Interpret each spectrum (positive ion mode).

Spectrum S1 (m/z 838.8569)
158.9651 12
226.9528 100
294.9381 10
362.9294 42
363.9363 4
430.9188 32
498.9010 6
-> Likely salt cluster ion: C12H8O20F6Na11+. (p = 0.89). RT 14.2 min.

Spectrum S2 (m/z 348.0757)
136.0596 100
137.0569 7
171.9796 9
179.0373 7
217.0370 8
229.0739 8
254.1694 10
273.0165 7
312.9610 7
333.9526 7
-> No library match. Ranked ion formulas (unconfirmed): C16H15ClN3O4+, score 0.11. RT 14.6 min.

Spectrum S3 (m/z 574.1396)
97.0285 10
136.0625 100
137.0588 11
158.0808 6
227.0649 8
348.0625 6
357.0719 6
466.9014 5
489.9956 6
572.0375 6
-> Best ion formula, uncertain: C18H25N9O11P+. (p = 0.58). RT 15.0 min.
Ranked candidates for C18H24N9O11P [M+H]+: NC(=O)c1ncn(C2OC(COP(=O)(O)OCC3OC(n4cnc5c(N)ncnc54)C(O)C3O)C(O)C2O)n1 0.35; NC(=O)c1ncn(C2OC(COP(=O)(O)OC3C(CO)OC(n4cnc5c(N)ncnc54)C3O)C(O)C2O)n1 0.05; not listed 0.60

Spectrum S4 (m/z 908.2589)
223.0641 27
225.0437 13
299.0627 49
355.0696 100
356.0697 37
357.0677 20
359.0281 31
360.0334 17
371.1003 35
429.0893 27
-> Reads as siloxane background ion. (p = 0.95). RT 19.8 min.

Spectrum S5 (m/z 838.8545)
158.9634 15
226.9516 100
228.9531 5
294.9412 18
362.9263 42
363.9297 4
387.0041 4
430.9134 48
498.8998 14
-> Likely salt cluster ion: C12H8O20F6Na11+. (p = 0.89). RT 20.2 min.

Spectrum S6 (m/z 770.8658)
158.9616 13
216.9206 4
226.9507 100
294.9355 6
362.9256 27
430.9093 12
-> Likely salt cluster ion: C11H7O18F6Na10+. (p = 0.90). RT 20.2 min.

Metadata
Study organism: Colostethus panamansis
Instrument: maXis
Sample metadata: setting: dorsal skin; medium: R2A broth; extract: ethyl acetate
Title: 3D molecular cartography of the Panamanian rocket frog Colostethus panamansis (Dendrobatidae)
MassIVE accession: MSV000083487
